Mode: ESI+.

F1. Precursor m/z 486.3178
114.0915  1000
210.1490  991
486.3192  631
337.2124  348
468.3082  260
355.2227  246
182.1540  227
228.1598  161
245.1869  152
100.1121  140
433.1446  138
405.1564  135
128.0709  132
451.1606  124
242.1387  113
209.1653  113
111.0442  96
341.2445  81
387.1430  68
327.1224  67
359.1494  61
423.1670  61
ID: [M+H]+ of C24H43N3O7; a weak lead is O=C(O)CCCCCNC(=O)CCCCCNC(=O)CCCCCNC(=O)CCCCC(=O)O or something close to it. Class: Carboxylic acids and derivatives. Estimated probability 0.51. Retention 5.0 min.
Structure candidates for C24H43N3O7 [M+H]+, most likely first: O=C(O)CCCCCNC(=O)CCCCCNC(=O)CCCCCNC(=O)CCCCC(=O)O: 0.17; not listed: 0.83
Fragment ions: 100.1121: C6H14N+; 111.0442: C6H7O2+; 114.0915: C6H12NO+; 128.0709: C6H10NO2+; 182.1540: C11H20NO+; 209.1653: C12H21N2O+; 210.1490: C12H20NO2+; 228.1598: C12H22NO3+; 242.1387: C12H20NO4+; 245.1869: C12H25N2O3+; 337.2124: C18H29N2O4+ loss of C6H15NO3; 341.2445: C18H33N2O4+ loss of C6H11NO3; 355.2227: C18H31N2O5+ loss of C6H13NO2; 468.3082: C24H42N3O6+ loss of H2O; 486.3192: precursor

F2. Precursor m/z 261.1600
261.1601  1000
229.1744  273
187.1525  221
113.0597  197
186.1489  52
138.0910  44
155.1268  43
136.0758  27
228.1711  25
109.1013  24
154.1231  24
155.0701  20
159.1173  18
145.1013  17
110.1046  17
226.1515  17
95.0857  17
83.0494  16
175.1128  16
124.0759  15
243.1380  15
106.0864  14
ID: Ion formula probably C15H21N2O2+. This spectrum alone may not be enough to confirm it. Retention 5.4 min.

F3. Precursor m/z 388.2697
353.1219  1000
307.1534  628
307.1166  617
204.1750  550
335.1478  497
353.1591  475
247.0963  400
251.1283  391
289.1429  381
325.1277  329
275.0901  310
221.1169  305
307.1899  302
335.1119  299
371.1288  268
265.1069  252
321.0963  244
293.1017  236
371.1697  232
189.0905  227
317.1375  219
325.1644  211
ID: Ion formula probably C20H38NO6+. This scan alone may not settle the call. Some main peaks are unassigned, so the spectrum may be mixed. Retention 5.2 min.

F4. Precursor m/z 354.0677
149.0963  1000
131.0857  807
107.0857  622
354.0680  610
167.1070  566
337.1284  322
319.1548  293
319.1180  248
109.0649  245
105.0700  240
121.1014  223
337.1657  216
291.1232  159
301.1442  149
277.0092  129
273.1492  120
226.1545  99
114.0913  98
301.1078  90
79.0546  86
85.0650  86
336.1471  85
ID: Ranked ion formulas (unconfirmed): C15H17ClN3O3S+ 0.40. By mass alone: 149.0963 C10H13O+, 131.0857 C10H11+, 121.1014 C9H13+, 114.0913 C6H12NO+, 109.0649 C7H9O+, 107.0857 C8H11+, 105.0700 C8H9+, 85.0650 C5H9O+, 79.0546 C6H7+. Retention 5.1 min.

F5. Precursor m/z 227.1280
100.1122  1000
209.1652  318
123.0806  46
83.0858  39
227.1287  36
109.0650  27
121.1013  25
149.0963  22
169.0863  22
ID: C12H19O4+; most likely C12H18O4 as [M+H]+. No structure assigned. Some main peaks are unassigned, so the spectrum may be mixed. Retention 5.1 min.

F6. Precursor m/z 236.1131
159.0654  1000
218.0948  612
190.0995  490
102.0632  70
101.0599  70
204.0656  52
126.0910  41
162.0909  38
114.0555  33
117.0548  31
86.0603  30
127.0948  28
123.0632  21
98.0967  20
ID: Likely triacetin, CC(=O)OCC(COC(C)=O)OC(C)=O (C9H14O6, [M+NH4]+). Some main peaks are unassigned, so the spectrum may be mixed. Retention 5.3 min.

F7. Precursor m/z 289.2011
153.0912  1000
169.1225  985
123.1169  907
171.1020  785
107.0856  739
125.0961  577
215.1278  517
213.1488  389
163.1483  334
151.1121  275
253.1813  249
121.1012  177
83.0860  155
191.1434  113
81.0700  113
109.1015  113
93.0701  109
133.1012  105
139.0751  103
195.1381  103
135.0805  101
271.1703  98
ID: C15H29O5+; most likely C15H28O5 as [M+H]+. No structure assigned. Estimated probability 0.90. Retention 5.5 min.
Fragment ions: 81.0700: C6H9+; 83.0860: C6H11+; 93.0701: C7H9+ loss of C8H20O5; 107.0856: C8H11+ loss of C7H18O5; 109.1015: C8H13+ loss of C7H16O5; 121.1012: C9H13+ loss of C6H16O5; 123.1169: C9H15+ loss of C6H14O5; 125.0961: C8H13O+ loss of C7H16O4; 133.1012: C10H13+ loss of C5H16O5; 135.0805: C9H11O+ loss of C6H18O4; 139.0751: C8H11O2+ loss of C7H18O3; 151.1121: C10H15O+ loss of C5H14O4; 153.0912: C9H13O2+ loss of C6H16O3; 163.1483: C12H19+ loss of C3H10O5; 169.1225: C10H17O2+ loss of C5H12O3; 171.1020: C9H15O3+ loss of C6H14O2; 191.1434: C13H19O+ loss of C2H10O4; 195.1381: C12H19O2+ loss of C3H10O3; 213.1488: C12H21O3+ loss of C3H8O2; 215.1278: C11H19O4+ loss of C4H10O

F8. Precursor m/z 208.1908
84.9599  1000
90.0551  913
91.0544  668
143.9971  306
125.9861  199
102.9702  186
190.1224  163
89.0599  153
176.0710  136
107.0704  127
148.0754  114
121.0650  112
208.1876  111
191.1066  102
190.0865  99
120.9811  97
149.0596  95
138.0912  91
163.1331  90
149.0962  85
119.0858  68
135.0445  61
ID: Ion formula probably C10H26NO3+. This spectrum alone may not be enough to confirm it. Retention 5.0 min.

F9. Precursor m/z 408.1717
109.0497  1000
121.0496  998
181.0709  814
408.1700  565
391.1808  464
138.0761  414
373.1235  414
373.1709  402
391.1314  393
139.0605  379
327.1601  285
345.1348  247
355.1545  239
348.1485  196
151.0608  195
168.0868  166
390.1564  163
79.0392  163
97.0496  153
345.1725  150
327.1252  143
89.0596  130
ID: By mass alone: 121.0496 C4H9O4+, 109.0497 C3H9O4+, 89.0596 C4H9O2+, 79.0392 C2H7O3+. Retention 5.5 min.

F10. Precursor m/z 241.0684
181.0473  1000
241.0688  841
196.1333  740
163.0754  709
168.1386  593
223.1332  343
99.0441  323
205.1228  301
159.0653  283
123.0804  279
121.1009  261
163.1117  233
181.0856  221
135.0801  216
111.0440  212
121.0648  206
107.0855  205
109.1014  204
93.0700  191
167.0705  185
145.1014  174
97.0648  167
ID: Ion formula probably C9H14NaO6+. Estimated probability 0.85. Retention 5.2 min.
Structure candidates for C9H14O6 [M+Na]+, most likely first: triacetin, CC(=O)OCC(COC(C)=O)OC(C)=O: 0.24; 3-acetyloxy-2-(acetyloxymethyl)-2-methylpropanoic acid, CC(=O)OCC(C)(COC(C)=O)C(=O)O: 0.13; not listed: 0.63
Fragment ions: 93.0700: C7H9+ loss of C2H5NaO6; 97.0648: C6H9O+ loss of C3H5NaO5; 99.0441: C5H7O2+ loss of C4H7NaO4; 111.0440: C6H7O2+ loss of C3H7NaO4; 121.0648: C8H9O+ loss of CH5NaO5; 123.0804: C8H11O+ loss of CH3NaO5; 159.0653: C7H11O4+ loss of C2H3NaO2; 167.0705: C9H11O3+ loss of H3NaO3; 181.0473: C7H10NaO4+ loss of C2H4O2; 241.0688: precursor

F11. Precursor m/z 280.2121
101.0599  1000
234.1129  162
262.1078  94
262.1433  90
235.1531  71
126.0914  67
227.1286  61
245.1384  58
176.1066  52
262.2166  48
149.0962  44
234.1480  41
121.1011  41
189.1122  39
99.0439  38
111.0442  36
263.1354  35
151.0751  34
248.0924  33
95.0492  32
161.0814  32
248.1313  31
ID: C13H30NO5+; most likely C13H26O5 as [M+NH4]+. No structure assigned. Estimated probability 0.86. Retention 5.2 min.
Fragment ions: 101.0599: C5H9O2+ loss of C8H21NO3; 121.1011: C9H13+ loss of C4H17NO5; 149.0962: C10H13O+ loss of C3H17NO4

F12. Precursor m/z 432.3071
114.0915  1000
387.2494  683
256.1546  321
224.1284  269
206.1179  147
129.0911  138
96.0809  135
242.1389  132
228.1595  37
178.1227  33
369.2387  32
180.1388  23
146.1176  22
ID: C21H42N3O6+; most likely C21H38N2O6 as [M+NH4]+. No structure assigned. Estimated probability 0.78. Retention 5.5 min.
Fragment ions: 96.0809: C6H10N+; 114.0915: C6H12NO+; 129.0911: C7H13O2+; 206.1179: C12H16NO2+; 224.1284: C12H18NO3+; 242.1389: C12H20NO4+ loss of C9H22N2O2; 256.1546: C13H22NO4+ loss of C8H20N2O2; 387.2494: C19H35N2O6+ loss of C2H7N

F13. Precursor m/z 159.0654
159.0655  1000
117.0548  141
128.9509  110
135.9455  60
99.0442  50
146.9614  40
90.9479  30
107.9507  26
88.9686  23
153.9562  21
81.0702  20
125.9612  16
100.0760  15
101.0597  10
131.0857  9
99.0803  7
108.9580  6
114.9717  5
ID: C7H11O4+; most likely C7H10O4 as [M+H]+. No structure assigned. Retention 5.1 min.

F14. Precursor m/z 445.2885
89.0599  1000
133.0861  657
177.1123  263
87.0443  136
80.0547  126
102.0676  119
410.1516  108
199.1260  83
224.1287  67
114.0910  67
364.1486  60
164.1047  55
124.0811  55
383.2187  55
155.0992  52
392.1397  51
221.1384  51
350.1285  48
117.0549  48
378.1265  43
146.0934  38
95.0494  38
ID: By mass alone: 133.0861 C6H13O3+, 89.0599 C4H9O2+, 87.0443 C4H7O2+. Commonly read as 133.0861 (polyethylene glycol unit), 89.0599 (polyethylene glycol unit), though other structures fit. Retention 5.4 min.

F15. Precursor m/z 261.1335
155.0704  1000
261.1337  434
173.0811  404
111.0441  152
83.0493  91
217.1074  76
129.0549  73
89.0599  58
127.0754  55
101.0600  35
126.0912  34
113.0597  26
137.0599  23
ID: Probably not a sample metabolite as such: magnesium adduct ion, MgC12H19N3O2+. Estimated probability 0.65. Retention 5.1 min.

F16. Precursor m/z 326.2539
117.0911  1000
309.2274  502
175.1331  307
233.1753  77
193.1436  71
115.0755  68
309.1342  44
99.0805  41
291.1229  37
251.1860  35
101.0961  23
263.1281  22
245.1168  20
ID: [M+NH4]+ of C15H32O6; a weak lead is PPG (5), CC(O)COC(C)COC(C)COC(C)COC(C)CO or something close to it. Estimated probability 0.57. Retention 5.6 min.
Structure candidates for C15H32O6 [M+NH4]+, most likely first: PPG (5), CC(O)COC(C)COC(C)COC(C)COC(C)CO: 0.33; OCCCOCCCOCCCOCCCOCCCO: 0.22; CC(O)COCC(C)OCC(C)OCC(C)OCC(C)O (in silico): 0.06; CC(O)COC(C)COCC(C)OCC(C)OCC(C)O: 0.04; CC(O)COCC(C)OC(C)COCC(C)OC(C)CO: 0.03; not listed: 0.32
Fragment ions: 99.0805: C6H11O+; 115.0755: C6H11O2+; 117.0911: C6H13O2+; 175.1331: C9H19O3+ loss of C6H17NO3; 193.1436: C9H21O4+ loss of C6H15NO2; 233.1753: C12H25O4+ loss of C3H11NO2; 309.2274: C15H33O6+ loss of NH3

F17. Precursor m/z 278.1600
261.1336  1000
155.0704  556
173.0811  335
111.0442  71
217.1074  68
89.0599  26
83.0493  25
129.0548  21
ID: Tentatively 1,4,7,10-tetraoxacyclohexadecane-11,16-dione, O=C1CCCCC(=O)OCCOCCOCCO1 (C12H20O6, [M+NH4]+). Estimated probability 0.61. Retention 5.1 min.
Structure candidates for C12H20O6 [M+NH4]+, most likely first: 1,4,7,10-tetraoxacyclohexadecane-11,16-dione, O=C1CCCCC(=O)OCCOCCOCCO1: 0.61; not listed: 0.39
Fragment ions: 111.0442: C6H7O2+ loss of C6H17NO4; 173.0811: C8H13O4+ loss of C4H11NO2; 217.1074: C10H17O5+ loss of C2H7NO; 261.1336: C12H21O6+ loss of NH3

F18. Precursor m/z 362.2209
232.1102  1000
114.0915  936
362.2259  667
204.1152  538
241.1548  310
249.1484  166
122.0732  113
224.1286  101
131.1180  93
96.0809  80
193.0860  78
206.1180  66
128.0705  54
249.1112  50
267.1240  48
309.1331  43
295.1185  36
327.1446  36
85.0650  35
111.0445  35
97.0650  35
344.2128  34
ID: Ranked ion formulas (unconfirmed): C17H33ClN3O3+ 0.08. By mass alone: 131.1180 C6H15N2O+, 128.0705 C6H10NO2+, 114.0915 C6H12NO+, 96.0809 C6H10N+. Retention 5.4 min.

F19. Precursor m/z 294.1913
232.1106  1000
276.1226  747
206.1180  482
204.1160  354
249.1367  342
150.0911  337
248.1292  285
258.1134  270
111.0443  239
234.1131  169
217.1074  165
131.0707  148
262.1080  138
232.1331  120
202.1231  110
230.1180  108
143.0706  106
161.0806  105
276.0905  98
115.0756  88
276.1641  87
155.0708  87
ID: Ion formula probably C13H28NO6+. This scan alone may not settle the call. Retention 5.0 min.

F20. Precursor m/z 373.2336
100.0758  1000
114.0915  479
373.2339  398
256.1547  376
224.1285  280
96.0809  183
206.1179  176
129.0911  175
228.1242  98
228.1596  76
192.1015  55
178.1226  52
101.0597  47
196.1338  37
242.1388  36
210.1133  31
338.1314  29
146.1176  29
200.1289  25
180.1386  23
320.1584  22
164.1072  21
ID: [M+H]+ of C18H32N2O6; a weak lead is O=C(O)CCCCNC(=O)CCCCCCC(=O)NCCCCC(=O)O or something close to it. Estimated probability 0.52. Retention 5.1 min.
Fragment ions: 96.0809: C6H10N+; 100.0758: C5H10NO+; 101.0597: C5H9O2+; 114.0915: C6H12NO+; 129.0911: C7H13O2+; 178.1226: C11H16NO+ loss of C7H17NO5; 192.1015: C11H14NO2+ loss of C7H19NO4; 224.1285: C12H18NO3+ loss of C6H15NO3; 228.1242: C11H18NO4+ loss of C7H15NO2; 228.1596: C12H22NO3+ loss of C6H11NO3; 256.1547: C13H22NO4+ loss of C5H11NO2; 373.2339: precursor

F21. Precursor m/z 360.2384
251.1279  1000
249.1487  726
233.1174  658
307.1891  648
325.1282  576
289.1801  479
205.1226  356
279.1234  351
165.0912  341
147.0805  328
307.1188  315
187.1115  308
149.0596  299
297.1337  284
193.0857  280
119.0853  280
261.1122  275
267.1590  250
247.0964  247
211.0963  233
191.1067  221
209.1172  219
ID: C18H34NO6+; most likely C18H30O6 as [M+NH4]+. No structure assigned. Retention 5.2 min.

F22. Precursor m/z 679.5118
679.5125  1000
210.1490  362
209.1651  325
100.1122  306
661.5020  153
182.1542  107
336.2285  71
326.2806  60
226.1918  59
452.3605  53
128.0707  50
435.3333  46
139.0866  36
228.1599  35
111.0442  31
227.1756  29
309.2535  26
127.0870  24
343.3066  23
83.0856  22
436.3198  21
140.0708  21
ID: [M+H]+ of C36H66N6O6; a weak lead is O=C1CCCCC(=O)NCCCCCCNC(=O)CCCCC(=O)NCCCCCCNC(=O)CCCCC(=O)NCCCCCCN1 or something close to it. Class: Lactams. Estimated probability 0.51. Retention 5.4 min.
Structure candidates for C36H66N6O6 [M+H]+, most likely first: O=C1CCCCC(=O)NCCCCCCNC(=O)CCCCC(=O)NCCCCCCNC(=O)CCCCC(=O)NCCCCCCN1: 0.35; not listed: 0.65
Fragment ions: 83.0856: C6H11+; 100.1122: C6H14N+; 111.0442: C6H7O2+; 127.0870: C6H11N2O+; 128.0707: C6H10NO2+; 139.0866: C7H11N2O+; 140.0708: C7H10NO2+; 182.1542: C11H20NO+; 209.1651: C12H21N2O+; 210.1490: C12H20NO2+; 226.1918: C12H24N3O+; 227.1756: C12H23N2O2+; 228.1599: C12H22NO3+; 309.2535: C18H33N2O2+; 326.2806: C18H36N3O2+; 336.2285: C18H30N3O3+; 343.3066: C18H39N4O2+; 435.3333: C24H43N4O3+; 452.3605: C24H46N5O3+; 661.5020: C36H65N6O5+ loss of H2O; 679.5125: precursor

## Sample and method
Source given for the study: environmental samples
Instrument: Q Exactive
Material: reef water dissolved organic matter
Setting: coral reef
Data set: Moorea2021 Diel PearlJam Recharge
Tags: Coral reefs, DOM
Repository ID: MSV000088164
